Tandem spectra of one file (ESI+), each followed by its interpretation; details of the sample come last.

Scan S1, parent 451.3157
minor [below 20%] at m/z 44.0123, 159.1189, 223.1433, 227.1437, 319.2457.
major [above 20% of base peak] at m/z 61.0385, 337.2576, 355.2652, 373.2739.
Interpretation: Formula candidates: C25H43N2O5+ (score 0.15, explains 89%). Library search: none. Elutes at 1.7 min.

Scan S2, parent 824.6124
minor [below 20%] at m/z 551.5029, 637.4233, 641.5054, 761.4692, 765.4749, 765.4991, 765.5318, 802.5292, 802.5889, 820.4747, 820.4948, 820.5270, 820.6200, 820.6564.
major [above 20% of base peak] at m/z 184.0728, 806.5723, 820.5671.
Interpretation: Tentative composition C47H87NO8P+. Elutes at 1.9 min.

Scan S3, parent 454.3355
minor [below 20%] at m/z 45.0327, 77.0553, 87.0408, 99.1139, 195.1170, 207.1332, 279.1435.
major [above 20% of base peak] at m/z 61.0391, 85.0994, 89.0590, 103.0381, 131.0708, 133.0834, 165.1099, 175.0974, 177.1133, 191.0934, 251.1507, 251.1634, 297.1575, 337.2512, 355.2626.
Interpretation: Fragments with one fitting formula: 103.0381 C4H7O3+, 89.0590 C4H9O2+, 85.0994 C6H13+, 45.0327 C2H5O+. Often a marker: 89.0590 (polyethylene glycol unit); isomers are possible. Formula: undetermined. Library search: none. Elutes at 1.8 min.

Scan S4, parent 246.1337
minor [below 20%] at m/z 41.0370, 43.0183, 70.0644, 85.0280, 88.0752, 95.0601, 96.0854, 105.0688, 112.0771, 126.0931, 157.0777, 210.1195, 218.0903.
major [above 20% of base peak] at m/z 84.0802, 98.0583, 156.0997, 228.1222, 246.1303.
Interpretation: Losses from the precursor: H2O to 228.1222, C6H10O5 to 84.0802. Formula candidates: C11H20NO5+ (score 0.64, explains 74%). If right, neutral C11H19NO5, [M+H]+. Assuming C11H20NO5+: fragment formulas: 228.1222 C11H18NO4+, 156.0997 C8H14NO2+, 112.0771 C6H10NO+, 105.0688 C8H9+, 98.0583 C5H8NO+, 88.0752 C4H10NO+, 85.0280 C4H5O2+, 84.0802 C5H10N+, 70.0644 C4H8N+, 41.0370 C3H5+. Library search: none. Elutes at 1.6 min.

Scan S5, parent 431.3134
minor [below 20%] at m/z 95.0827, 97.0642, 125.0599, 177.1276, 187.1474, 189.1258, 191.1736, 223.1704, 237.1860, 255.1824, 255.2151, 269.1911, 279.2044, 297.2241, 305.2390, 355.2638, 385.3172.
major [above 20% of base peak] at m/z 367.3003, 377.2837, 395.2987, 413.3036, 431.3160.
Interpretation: Likely CC(CCCC(C)C1CCC2C3C(O)CC4=CC(=O)CCC4(C)C3CCC12C)C(=O)O (C27H42O4, [M+H]+). Class: Steroids and steroid derivatives. Elutes at 1.4 min.
Candidates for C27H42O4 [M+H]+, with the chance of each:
  CC(CCCC(C)C1CCC2C3C(O)CC4=CC(=O)CCC4(C)C3CCC12C)C(=O)O (83%)
  CC(CCCC(C)C1C(O)CC2C3CC=C4CC(=O)CCC4(C)C3CCC21C)C(=O)O (3%)
  none of these (14%)
Peak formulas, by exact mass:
  97.0642 C6H9O+
  125.0599 C7H9O2+
  177.1276 C12H17O+
  187.1474 C14H19+
  189.1258 C13H17O+
  223.1704 C14H23O2+
  237.1860 C15H25O2+
  269.1911 C19H25O+
  355.2638 C24H35O2+ (C3H8O2 lost)
  367.3003 C26H39O+ (CH2O2 + H2O lost)
  377.2837 C27H37O+ (3 H2O lost)
  413.3036 C27H41O3+ (H2O lost)
  431.3160 C27H43O4+ precursor

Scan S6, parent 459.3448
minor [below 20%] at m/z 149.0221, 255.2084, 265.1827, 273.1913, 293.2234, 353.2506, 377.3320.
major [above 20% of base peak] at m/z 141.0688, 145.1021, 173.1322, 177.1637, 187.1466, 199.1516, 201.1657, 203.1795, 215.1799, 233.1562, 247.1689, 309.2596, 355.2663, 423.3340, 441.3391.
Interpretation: Composition C29H47O4+; not identified further. Elutes at 1.9 min.
Peak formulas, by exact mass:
  141.0688 C11H9+
  145.1021 C11H13+
  149.0221 C8H5O3+
  173.1322 C13H17+
  177.1637 C13H21+
  187.1466 C14H19+
  203.1795 C15H23+
  215.1799 C16H23+
  247.1689 C16H23O2+
  255.2084 C19H27+
  309.2596 C23H33+
  441.3391 C29H45O3+ (H2O lost)

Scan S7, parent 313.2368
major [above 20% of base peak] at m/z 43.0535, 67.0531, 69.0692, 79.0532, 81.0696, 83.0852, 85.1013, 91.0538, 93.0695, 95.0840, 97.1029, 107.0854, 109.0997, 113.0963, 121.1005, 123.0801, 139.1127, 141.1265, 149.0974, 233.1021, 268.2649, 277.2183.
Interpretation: Tentative composition C18H33O4+. Elutes at 1.6 min.
Peak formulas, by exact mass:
  43.0535 C3H7+
  67.0531 C5H7+
  69.0692 C5H9+
  79.0532 C6H7+
  81.0696 C6H9+
  83.0852 C6H11+
  85.1013 C6H13+
  91.0538 C7H7+
  93.0695 C7H9+
  95.0840 C7H11+
  107.0854 C8H11+
  109.0997 C8H13+
  113.0963 C7H13O+
  121.1005 C9H13+
  123.0801 C8H11O+
  139.1127 C9H15O+
  141.1265 C9H17O+
  277.2183 C18H29O2+ (2 H2O lost)

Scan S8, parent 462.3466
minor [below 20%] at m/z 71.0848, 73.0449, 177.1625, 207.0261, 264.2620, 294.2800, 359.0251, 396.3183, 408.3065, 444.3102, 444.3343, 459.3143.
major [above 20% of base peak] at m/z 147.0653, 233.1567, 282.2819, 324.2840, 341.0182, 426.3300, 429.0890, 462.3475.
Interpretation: Losses from the precursor: H2O to 444.3343, 2 H2O to 426.3300, C6H12O6 to 282.2819. Formula: undetermined. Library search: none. Elutes at 1.9 min.

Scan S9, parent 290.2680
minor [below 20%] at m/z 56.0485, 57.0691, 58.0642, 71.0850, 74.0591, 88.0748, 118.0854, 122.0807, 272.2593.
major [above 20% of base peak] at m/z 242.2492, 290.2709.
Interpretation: [M+H]+ of C16H35NO3; a weak lead is N,N-bis(2-hydroxyethyl)dodecan-1-amine oxide, CCCCCCCCCCCC[N+]([O-])(CCO)CCO or something close to it. Class: Organonitrogen compounds. Elutes at 1.6 min.
Candidates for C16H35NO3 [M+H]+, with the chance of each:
  N,N-bis(2-hydroxyethyl)dodecan-1-amine oxide, CCCCCCCCCCCC[N+]([O-])(CCO)CCO (36%)
  none of these (64%)
Peak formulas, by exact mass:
  74.0591 C3H8NO+
  88.0748 C4H10NO+
  118.0854 C5H12NO2+
  122.0807 C4H12NO3+
  242.2492 C15H32NO+ (CH4O2 lost)
  272.2593 C16H34NO2+ (H2O lost)
  290.2709 C16H36NO3+ precursor

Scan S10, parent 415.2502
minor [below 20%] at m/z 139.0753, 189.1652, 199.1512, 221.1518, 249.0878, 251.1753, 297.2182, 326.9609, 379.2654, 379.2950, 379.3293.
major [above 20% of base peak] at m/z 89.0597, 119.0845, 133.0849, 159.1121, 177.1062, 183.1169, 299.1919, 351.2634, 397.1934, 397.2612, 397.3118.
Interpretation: Composition C18H39O10+; not identified further. This ion alone may not settle the call. Elutes at 1.4 min.

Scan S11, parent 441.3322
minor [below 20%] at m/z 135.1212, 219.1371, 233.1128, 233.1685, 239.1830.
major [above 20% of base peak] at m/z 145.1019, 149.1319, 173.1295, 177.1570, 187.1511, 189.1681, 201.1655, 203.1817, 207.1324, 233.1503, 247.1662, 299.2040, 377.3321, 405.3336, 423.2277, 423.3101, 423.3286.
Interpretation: Tentative composition C29H45O3+. This ion alone may not settle the call. Elutes at 1.9 min.

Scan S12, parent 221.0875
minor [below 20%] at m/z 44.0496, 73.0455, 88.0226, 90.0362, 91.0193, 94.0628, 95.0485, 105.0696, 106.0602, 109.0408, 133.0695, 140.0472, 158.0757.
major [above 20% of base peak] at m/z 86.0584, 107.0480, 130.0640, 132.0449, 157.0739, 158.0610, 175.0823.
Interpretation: Losses from the precursor: CH2O2 to 175.0823. Fragments with one fitting formula: 86.0584 C4H8NO+. Formula: undetermined. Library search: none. Elutes at 1.9 min.

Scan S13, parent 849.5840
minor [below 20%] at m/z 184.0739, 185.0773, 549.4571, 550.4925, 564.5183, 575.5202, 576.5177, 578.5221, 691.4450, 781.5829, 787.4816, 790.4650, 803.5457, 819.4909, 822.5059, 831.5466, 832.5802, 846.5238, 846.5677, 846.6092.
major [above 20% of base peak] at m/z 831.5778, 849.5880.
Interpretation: Losses from the precursor: H2O to 831.5778, C2H6O to 803.5457. Formula: undetermined. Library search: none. Elutes at 1.8 min.

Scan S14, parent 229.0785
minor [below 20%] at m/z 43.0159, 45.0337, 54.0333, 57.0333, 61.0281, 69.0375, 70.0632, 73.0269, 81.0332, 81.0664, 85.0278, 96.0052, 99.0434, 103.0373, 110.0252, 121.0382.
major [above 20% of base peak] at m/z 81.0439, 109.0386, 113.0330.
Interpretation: Fragments with one fitting formula: 103.0373 C4H7O3+, 73.0269 C3H5O2+, 61.0281 C2H5O2+, 57.0333 C3H5O+, 45.0337 C2H5O+. Formula candidates: C7H14N2NaO5+ (score 0.11, explains 91%). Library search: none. Elutes at 1.9 min.

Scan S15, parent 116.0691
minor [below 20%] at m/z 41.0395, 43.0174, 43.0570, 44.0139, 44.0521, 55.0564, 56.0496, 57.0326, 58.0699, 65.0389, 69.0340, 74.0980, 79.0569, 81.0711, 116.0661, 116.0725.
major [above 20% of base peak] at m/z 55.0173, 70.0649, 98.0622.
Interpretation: C5H10NO2+; most likely C5H9NO2 as [M+H]+. No structure assigned. Elutes at 1.9 min.
Candidates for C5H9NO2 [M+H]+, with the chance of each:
  5-(hydroxymethyl)pyrrolidin-2-one, O=C1CCC(CO)N1 (7%)
  5-iminopentanoic acid, N=CCCCC(=O)O (4%)
  none of these (89%)
Peak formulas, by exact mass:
  43.0174 C2H3O+ (C3H7NO lost)
  44.0139 CH2NO+ (C4H8O lost)
  55.0173 C3H3O+ (C2H7NO lost)
  57.0326 C3H5O+ (C2H5NO lost)
  69.0340 C4H5O+ (CH5NO lost)
  70.0649 C4H8N+ (CH2O2 lost)

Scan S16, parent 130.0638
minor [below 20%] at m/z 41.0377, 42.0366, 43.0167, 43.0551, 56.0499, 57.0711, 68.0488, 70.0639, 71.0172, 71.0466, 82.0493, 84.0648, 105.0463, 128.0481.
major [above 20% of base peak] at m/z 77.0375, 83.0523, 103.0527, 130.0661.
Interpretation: Composition C9H8N+; not identified further. Possibly formed in the source. Elutes at 1.9 min.

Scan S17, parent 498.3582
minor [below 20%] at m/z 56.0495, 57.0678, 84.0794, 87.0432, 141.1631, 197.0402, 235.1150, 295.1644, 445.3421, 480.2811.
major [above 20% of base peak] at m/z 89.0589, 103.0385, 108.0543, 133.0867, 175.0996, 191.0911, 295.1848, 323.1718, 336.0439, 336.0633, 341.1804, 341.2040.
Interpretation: Fragments with one fitting formula: 141.1631 C10H21+, 89.0589 C4H9O2+, 87.0432 C4H7O2+, 84.0794 C5H10N+, 57.0678 C4H9+, 56.0495 C3H6N+. Often a marker: 89.0589 (polyethylene glycol unit), 84.0794 (lysine or pipecolate immonium); isomers are possible. Formula: undetermined. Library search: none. Elutes at 1.8 min.

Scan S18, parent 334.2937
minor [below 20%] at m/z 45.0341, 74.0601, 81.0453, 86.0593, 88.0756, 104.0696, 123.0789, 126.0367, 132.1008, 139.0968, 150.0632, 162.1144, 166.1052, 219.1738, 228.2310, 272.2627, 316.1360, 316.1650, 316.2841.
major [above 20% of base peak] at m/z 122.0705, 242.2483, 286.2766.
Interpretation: Fragments with one fitting formula: 104.0696 C4H10NO2+, 88.0756 C4H10NO+. Formula: undetermined. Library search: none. Elutes at 1.7 min.

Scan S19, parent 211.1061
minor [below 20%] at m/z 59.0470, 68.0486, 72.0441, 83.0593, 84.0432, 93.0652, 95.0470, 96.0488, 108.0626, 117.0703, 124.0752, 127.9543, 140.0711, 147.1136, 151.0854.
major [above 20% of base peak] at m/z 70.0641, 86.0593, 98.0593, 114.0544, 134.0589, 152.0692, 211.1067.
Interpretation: C10H15N2O3+; most likely C10H14N2O3 as [M+H]+. No structure assigned. Elutes at 1.4 min.
Candidates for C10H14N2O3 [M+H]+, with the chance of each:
  Cyclic-Pro-hyp, O=C1C2CC(O)CN2C(=O)C2CCCN12 (39%)
  none of these (61%)
Peak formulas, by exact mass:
  68.0486 C4H6N+
  70.0641 C4H8N+
  72.0441 C3H6NO+
  84.0432 C4H6NO+
  86.0593 C4H8NO+
  98.0593 C5H8NO+
  114.0544 C5H8NO2+ (C5H7NO lost)
  117.0703 C9H9+ (CH6N2O3 lost)
  124.0752 C7H10NO+ (C3H5NO2 lost)
  134.0589 C8H8NO+ (C2H7NO2 lost)
  151.0854 C8H11N2O+ (C2H4O2 lost)
  152.0692 C8H10NO2+ (C2H5NO lost)
  211.1067 C10H15N2O3+ precursor

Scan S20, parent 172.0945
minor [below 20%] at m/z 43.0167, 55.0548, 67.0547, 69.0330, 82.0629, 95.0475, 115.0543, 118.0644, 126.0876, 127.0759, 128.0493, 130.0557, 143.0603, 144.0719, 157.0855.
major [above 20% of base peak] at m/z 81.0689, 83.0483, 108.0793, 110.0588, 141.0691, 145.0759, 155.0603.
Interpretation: Losses from the precursor: CH2O2 + H2O to 108.0793. Fragments with one fitting formula: 43.0167 C2H3O+. Formula: undetermined. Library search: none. Elutes at 1.4 min.

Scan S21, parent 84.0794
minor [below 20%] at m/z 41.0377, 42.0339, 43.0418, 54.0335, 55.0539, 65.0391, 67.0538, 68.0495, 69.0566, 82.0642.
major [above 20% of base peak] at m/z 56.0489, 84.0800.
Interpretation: Losses from the precursor: C2H4 to 56.0489. Formula candidates: C5H10N+ (score 0.73, explains 96%). If right, neutral C5H9N, [M+H]+. Assuming C5H10N+: fragments: 68.0495 C4H6N+, 67.0538 C5H7+, 56.0489 C3H6N+, 55.0539 C4H7+, 42.0339 C2H4N+, 41.0377 C3H5+. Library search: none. Elutes at 1.8 min.

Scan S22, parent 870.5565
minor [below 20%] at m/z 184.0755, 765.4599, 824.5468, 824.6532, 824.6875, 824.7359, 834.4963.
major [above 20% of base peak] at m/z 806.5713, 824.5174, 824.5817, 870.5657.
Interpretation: Losses from the precursor: CH2O2 to 824.5468, C2H6O to 824.5174. Formula: undetermined. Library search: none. Elutes at 1.9 min.

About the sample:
Preparation in this study: UPLC-QTOF-MS of vinegar, positive mode.
Study design: Metabolites in vinegar were profiled by UPLC-QTOF-MS.
Run type: pooled QC
Method: positive mode UPLC-QTOF
Data set: Analysis of metabolites in vinegar using UPLC-Qtof-MS
MassIVE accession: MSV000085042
